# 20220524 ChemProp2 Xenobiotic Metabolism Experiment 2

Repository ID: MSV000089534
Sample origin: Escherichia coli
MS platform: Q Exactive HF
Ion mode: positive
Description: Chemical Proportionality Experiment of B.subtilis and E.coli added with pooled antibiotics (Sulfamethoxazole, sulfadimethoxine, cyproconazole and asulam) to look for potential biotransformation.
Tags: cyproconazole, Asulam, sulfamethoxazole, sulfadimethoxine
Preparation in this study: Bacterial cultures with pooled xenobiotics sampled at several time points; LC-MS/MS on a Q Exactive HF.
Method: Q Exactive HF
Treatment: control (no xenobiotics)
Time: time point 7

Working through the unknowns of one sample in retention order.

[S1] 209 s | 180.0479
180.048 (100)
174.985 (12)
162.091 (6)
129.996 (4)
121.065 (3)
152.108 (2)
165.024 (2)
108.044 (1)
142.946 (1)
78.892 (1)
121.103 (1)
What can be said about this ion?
Tentative composition C9H10NOS+.

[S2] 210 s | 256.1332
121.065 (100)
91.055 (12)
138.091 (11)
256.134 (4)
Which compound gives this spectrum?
Tentatively N-[2-(4-hydroxyphenyl)ethyl]-2-phenylacetamide, O=C(Cc1ccccc1)NCCc1ccc(O)cc1 (C16H17NO2, [M+H]+).
Annotated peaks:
  256.134: C16H18NO2+ (precursor)
  138.091: C8H12NO+
  121.065: C8H9O+
  91.055: C7H7+
Candidates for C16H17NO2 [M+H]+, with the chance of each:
  N-[2-(4-hydroxyphenyl)ethyl]-2-phenylacetamide, O=C(Cc1ccccc1)NCCc1ccc(O)cc1: 0.68
  not listed: 0.32

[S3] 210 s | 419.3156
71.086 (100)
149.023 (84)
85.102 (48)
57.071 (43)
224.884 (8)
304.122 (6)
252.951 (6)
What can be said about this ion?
Ion C26H43O4+, likely [M+H]+ of C26H42O4; structure open. Class: Benzene and substituted derivatives.
Annotated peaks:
  149.023: C8H5O3+
  85.102: C6H13+
  71.086: C5H11+
  57.071: C4H9+
Candidates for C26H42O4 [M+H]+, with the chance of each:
  Diisononyl phthalate, CC(C)CCCCCCOC(=O)c1ccccc1C(=O)OCCCCCCC(C)C: 0.30
  Bis(3,5,5-trimethylhexyl) phthalate, CC(CCOC(=O)c1ccccc1C(=O)OCCC(C)CC(C)(C)C)CC(C)(C)C: 0.05
  bis(2,4-dimethylheptyl) benzene-1,2-dicarboxylate, CCCC(C)CC(C)COC(=O)c1ccccc1C(=O)OCC(C)CC(C)CCC: 0.03
  not listed: 0.62

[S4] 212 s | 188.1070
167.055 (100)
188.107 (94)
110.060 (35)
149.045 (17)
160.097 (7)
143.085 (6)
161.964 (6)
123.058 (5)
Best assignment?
Ion C12H14NO+, likely [M+H]+ of C12H13NO; structure open.

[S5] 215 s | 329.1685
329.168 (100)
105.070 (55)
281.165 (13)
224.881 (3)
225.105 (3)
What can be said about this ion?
Ion C19H25N2OS+, likely [M+H]+ of C19H24N2OS; structure open.
Annotated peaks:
  329.168: C19H25N2OS+ (precursor)
  281.165: C18H21N2O+ (loss of CH4S)
  225.105: C11H17N2OS+
  105.070: C8H9+

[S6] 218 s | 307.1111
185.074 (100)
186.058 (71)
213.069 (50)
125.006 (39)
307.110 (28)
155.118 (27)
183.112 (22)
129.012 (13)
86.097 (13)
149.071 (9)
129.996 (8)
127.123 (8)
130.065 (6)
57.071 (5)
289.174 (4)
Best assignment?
Candidate ion formulas, none certain: C15H19N2O3S+ (83% of fragment height). If right, neutral C15H18N2O3S, [M+H]+. Under C15H19N2O3S+: fragments: 213.069 C9H13N2O2S+, 186.058 C8H12NO2S+, 185.074 C8H13N2OS+, 183.112 C9H15N2O2+, 155.118 C8H15N2O+, 149.071 C8H9N2O+, 130.065 C9H8N+, 129.996 C4H4NO2S+, 129.012 C4H5N2OS+, 127.123 C7H15N2+, 125.006 C6H5OS+, 86.097 C5H12N+, 57.071 C4H9+.

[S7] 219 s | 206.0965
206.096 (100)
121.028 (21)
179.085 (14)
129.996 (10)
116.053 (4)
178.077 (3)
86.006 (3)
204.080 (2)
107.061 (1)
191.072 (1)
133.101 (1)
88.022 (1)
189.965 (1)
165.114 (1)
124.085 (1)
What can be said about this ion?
Mass differences fit HCN to 179.085.

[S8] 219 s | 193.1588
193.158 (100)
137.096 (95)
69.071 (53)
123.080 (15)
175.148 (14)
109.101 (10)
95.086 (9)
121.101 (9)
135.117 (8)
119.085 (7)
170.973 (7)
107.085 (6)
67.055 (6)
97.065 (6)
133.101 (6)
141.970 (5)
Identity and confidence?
Tentatively Ionone, CC(=O)C=CC1C(C)=CCCC1(C)C (C13H20O, [M+H]+).
Annotated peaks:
  193.158: C13H21O+ (precursor)
  175.148: C13H19+ (loss of H2O)
  137.096: C9H13O+ (loss of C4H8)
  135.117: C10H15+ (loss of C3H6O)
  133.101: C10H13+ (loss of C3H8O)
  123.080: C8H11O+ (loss of C5H10)
  121.101: C9H13+ (loss of C4H8O)
  119.085: C9H11+ (loss of C4H10O)
  109.101: C8H13+ (loss of C5H8O)
  107.085: C8H11+ (loss of C5H10O)
  97.065: C6H9O+ (loss of C7H12)
  95.086: C7H11+ (loss of C6H10O)
  69.071: C5H9+
  67.055: C5H7+
Candidates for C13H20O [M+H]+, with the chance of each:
  Ionone, CC(=O)C=CC1C(C)=CCCC1(C)C: 0.55
  Cycloionone, CC1=CC=C2C(C)(C)CCCC2(C)O1: 0.06
  not listed: 0.39

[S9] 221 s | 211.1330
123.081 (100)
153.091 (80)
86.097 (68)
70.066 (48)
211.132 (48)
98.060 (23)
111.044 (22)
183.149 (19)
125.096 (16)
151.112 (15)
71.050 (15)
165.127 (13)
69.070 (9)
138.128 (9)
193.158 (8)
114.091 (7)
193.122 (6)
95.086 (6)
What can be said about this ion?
Mass differences fit CH2O2 to 165.127, C2H4O2 to 151.112. Low-mass fragments fit 165.127 C11H17O+, 151.112 C10H15O+, 138.128 C9H16N+, 125.096 C8H13O+, 123.081 C8H11O+, 111.044 C6H7O2+, 95.086 C7H11+, 86.097 C5H12N+, 69.070 C5H9+. Possible markers: 86.097 (leucine or isoleucine immonium).

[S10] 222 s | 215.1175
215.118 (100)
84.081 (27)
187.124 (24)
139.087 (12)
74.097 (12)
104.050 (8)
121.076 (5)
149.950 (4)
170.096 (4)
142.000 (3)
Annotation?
Ion C13H15N2O+, likely [M+H]+ of C13H14N2O; structure open. This scan alone may not settle the call.
Annotated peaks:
  215.118: C13H15N2O+ (precursor)
  187.124: C12H15N2+ (loss of CO)
  170.096: C12H12N+ (loss of CH3NO)
  139.087: C7H11N2O+ (loss of C6H4)
  121.076: C7H9N2+ (loss of C6H6O)
  104.050: C7H6N+
  84.081: C5H10N+
Candidates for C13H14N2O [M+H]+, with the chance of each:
  4-[(5,6-dimethylpyrazin-2-yl)methyl]phenol, Cc1ncc(Cc2ccc(O)cc2)nc1C: 0.15
  Cc1cnc(C)c(Cc2ccc(O)cc2)n1 (in silico): 0.04
  not listed: 0.81

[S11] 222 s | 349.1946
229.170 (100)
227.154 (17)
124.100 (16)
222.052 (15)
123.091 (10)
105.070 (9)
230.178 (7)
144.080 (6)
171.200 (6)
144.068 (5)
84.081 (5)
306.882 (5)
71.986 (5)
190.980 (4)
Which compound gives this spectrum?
Candidate ion formulas, none certain: C19H29N2O2S+ (56% of fragment height). Low-mass fragments fit 105.070 C8H9+.

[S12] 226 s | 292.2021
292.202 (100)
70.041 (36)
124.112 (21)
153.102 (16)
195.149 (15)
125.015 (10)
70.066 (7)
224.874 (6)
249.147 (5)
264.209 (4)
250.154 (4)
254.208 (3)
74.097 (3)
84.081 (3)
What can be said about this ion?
Mass differences fit C3H6 to 250.154. Low-mass fragments fit 153.102 C8H13N2O+, 124.112 C8H14N+, 84.081 C5H10N+, 74.097 C4H12N+, 70.066 C4H8N+. Possible markers: 70.066 (proline immonium).

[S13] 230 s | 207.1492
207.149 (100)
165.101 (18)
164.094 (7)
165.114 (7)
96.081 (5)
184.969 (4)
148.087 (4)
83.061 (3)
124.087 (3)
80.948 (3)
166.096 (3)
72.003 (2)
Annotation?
Tentative composition C12H19N2O+.

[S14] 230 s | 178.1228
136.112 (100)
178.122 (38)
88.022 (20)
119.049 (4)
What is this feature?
Ion C11H16NO+, likely [M+H]+ of C11H15NO; structure open.
Annotated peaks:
  178.122: C11H16NO+ (precursor)
  136.112: C9H14N+ (loss of C2H2O)
  119.049: C8H7O+ (loss of C3H9N)

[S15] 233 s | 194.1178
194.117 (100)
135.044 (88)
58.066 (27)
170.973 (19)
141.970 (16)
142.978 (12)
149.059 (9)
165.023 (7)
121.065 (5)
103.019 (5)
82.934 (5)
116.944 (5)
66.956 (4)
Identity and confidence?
Ion C11H16NO2+, likely [M+H]+ of C11H15NO2; structure open. This scan alone may not settle the call.
Annotated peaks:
  194.117: C11H16NO2+ (precursor)
  149.059: C9H9O2+ (loss of C2H7N)
  135.044: C8H7O2+ (loss of C3H9N)
  121.065: C8H9O+ (loss of C3H7NO)
  58.066: C3H8N+
Candidates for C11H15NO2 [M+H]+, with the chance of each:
  1,3-Benzodioxolylbutanamine, CCC(N)Cc1ccc2c(c1)OCO2: 0.07
  CNC(C)Cc1cccc(C(=O)O)c1 (in silico): 0.03
  not listed: 0.90

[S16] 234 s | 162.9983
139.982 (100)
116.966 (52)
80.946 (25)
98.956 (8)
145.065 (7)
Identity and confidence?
Reads as inorganic or metal-containing ion.

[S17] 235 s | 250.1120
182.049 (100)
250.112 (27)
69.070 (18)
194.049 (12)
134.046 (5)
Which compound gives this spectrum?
Tentatively N-(3-methylbut-2-enyl)-2-methylsulfanyl-7H-purin-6-amine, CSc1nc(NCC=C(C)C)c2[nH]cnc2n1 (C11H15N5S, [M+H]+).
Annotated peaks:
  250.112: C11H16N5S+ (precursor)
  194.049: C7H8N5S+ (loss of C4H8)
  182.049: C6H8N5S+ (loss of C5H8)
  134.046: C5H4N5+
  69.070: C5H9+
Candidates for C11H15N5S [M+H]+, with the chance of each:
  N-(3-methylbut-2-enyl)-2-methylsulfanyl-7H-purin-6-amine, CSc1nc(NCC=C(C)C)c2[nH]cnc2n1: 0.62
  not listed: 0.38

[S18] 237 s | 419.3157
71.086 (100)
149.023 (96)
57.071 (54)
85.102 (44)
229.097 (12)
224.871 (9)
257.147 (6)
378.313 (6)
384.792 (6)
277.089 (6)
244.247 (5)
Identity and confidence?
Ion C26H43O4+, likely [M+H]+ of C26H42O4; structure open. Class: Benzene and substituted derivatives.
Annotated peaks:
  149.023: C8H5O3+
  85.102: C6H13+
  71.086: C5H11+
  57.071: C4H9+
Candidates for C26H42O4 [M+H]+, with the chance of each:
  Diisononyl phthalate, CC(C)CCCCCCOC(=O)c1ccccc1C(=O)OCCCCCCC(C)C: 0.30
  Bis(3,5,5-trimethylhexyl) phthalate, CC(CCOC(=O)c1ccccc1C(=O)OCCC(C)CC(C)(C)C)CC(C)(C)C: 0.05
  bis(2,4-dimethylheptyl) benzene-1,2-dicarboxylate, CCCC(C)CC(C)COC(=O)c1ccccc1C(=O)OCC(C)CC(C)CCC: 0.03
  not listed: 0.62

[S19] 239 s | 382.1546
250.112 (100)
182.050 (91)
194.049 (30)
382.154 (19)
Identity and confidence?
[M+H]+ of C16H23N5O4S, probably CSc1nc(NCC=C(C)C)c2ncn(C3OC(CO)C(O)C3O)c2n1. Class: Purine nucleosides.
Annotated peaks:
  382.154: C16H24N5O4S+ (precursor)
  250.112: C11H16N5S+ from *n1cnc2c(NCC=C(C)C)nc(SC)nc21
  194.049: C7H8N5S+
  182.050: C6H8N5S+
Candidates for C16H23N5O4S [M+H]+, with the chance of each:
  CSc1nc(NCC=C(C)C)c2ncn(C3OC(CO)C(O)C3O)c2n1: 0.78
  not listed: 0.22

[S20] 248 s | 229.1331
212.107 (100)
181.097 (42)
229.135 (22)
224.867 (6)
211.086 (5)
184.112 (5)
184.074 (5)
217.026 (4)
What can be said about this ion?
Tentative composition C14H17N2O+. This spectrum alone may not be enough to confirm it.
Annotated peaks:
  229.135: C14H17N2O+ (precursor)
  212.107: C14H14NO+ (loss of NH3)
  184.112: C13H14N+ (loss of CH3NO)

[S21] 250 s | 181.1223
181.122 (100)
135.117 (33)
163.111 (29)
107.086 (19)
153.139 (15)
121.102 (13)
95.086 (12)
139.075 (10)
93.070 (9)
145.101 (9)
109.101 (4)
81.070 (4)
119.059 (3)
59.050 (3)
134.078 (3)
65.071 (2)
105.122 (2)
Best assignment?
Tentatively Dihydroactinidiolide, CC1(C)CCCC2(C)OC(=O)C=C12 (C11H16O2, [M+H]+). Class: Benzofurans.
Annotated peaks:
  181.122: C11H17O2+ (precursor)
  163.111: C11H15O+ (loss of H2O)
  145.101: C11H13+ (loss of 2 H2O)
  139.075: C8H11O2+ (loss of C3H6)
  135.117: C10H15+ (loss of CH2O2)
  121.102: C9H13+ (loss of C2H4O2)
  109.101: C8H13+ (loss of C3H4O2)
  107.086: C8H11+ (loss of C3H6O2)
  95.086: C7H11+ (loss of C4H6O2)
  93.070: C7H9+ (loss of C4H8O2)
  81.070: C6H9+
  59.050: C3H7O+
Candidates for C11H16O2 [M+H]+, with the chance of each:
  Dihydroactinidiolide, CC1(C)CCCC2(C)OC(=O)C=C12: 0.58
  2-(3,3-dimethyl-2-bicyclo[2.2.1]heptanylidene)acetic acid, CC1(C)C(=CC(=O)O)C2CCC1C2: 0.03
  not listed: 0.39

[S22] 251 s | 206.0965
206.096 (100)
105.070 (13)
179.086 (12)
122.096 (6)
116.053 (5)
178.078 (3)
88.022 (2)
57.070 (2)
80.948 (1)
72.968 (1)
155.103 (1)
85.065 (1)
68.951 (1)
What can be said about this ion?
Ion formula C15H12N+; adduct and structure open.

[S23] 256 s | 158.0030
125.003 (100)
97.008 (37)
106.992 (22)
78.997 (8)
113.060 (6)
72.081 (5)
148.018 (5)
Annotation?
Not annotated.

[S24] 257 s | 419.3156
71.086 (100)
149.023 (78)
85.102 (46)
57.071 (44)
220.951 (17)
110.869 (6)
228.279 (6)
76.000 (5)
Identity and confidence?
Ion C26H43O4+, likely [M+H]+ of C26H42O4; structure open. Class: Benzene and substituted derivatives.
Annotated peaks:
  149.023: C8H5O3+
  85.102: C6H13+
  71.086: C5H11+
  57.071: C4H9+
Candidates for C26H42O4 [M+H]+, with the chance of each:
  Diisononyl phthalate, CC(C)CCCCCCOC(=O)c1ccccc1C(=O)OCCCCCCC(C)C: 0.30
  Bis(3,5,5-trimethylhexyl) phthalate, CC(CCOC(=O)c1ccccc1C(=O)OCCC(C)CC(C)(C)C)CC(C)(C)C: 0.05
  bis(2,4-dimethylheptyl) benzene-1,2-dicarboxylate, CCCC(C)CC(C)COC(=O)c1ccccc1C(=O)OCC(C)CC(C)CCC: 0.03
  not listed: 0.62

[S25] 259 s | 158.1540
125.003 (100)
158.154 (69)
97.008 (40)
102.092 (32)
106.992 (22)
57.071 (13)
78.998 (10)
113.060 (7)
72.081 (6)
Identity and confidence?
Ion C9H20NO+, likely [M+H]+ of C9H19NO; structure open.
